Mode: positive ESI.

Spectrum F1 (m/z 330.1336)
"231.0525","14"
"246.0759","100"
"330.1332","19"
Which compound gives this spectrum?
Ion formula probably C18H20NO5+. (p = 0.66). Observed at 2.8 min.
Peaks:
- 246.0759 C13H12NO4+ (loss of C5H8O)
- 330.1332 C18H20NO5+ precursor
Candidates, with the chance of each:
- COc1c2ccoc2nc2c(OC)c(OCC3OC3(C)C)ccc12 as [M+H]+ (0.10)
- COc1cc2nc3occc3c(OC)c2cc1OCC(O)C(C)(C)O as [M+H-H2O]+ (0.03)
- none of these (0.87)

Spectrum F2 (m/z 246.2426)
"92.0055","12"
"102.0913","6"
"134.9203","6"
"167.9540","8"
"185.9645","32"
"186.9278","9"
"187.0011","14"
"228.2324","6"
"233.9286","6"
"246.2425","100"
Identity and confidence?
Likely formula C14H28O2 ([M+NH4]+, ion C14H32NO2+). Observed at 2.7 min.

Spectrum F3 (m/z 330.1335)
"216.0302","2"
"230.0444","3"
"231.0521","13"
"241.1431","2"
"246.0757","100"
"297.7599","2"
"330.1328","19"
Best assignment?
Ion formula probably C18H20NO5+. (p = 0.66). Observed at 2.7 min.
Peaks:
- 246.0757 C13H12NO4+ (loss of C5H8O)
- 330.1328 C18H20NO5+ precursor
Candidates, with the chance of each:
- COc1c2ccoc2nc2c(OC)c(OCC3OC3(C)C)ccc12 as [M+H]+ (0.10)
- COc1cc2nc3occc3c(OC)c2cc1OCC(O)C(C)(C)O as [M+H-H2O]+ (0.03)
- none of these (0.87)

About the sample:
Acquired on: LTQ Orbitrap
Preparation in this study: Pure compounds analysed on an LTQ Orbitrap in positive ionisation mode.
This injection: method: LTQ Orbitrap, positive mode; run type: standard; material: pure plant-derived natural compound
Study: MSMS-Chooser-[PF021361-STds]
Keywords: Natural Products, Plant isolated compounds, Pure compounds
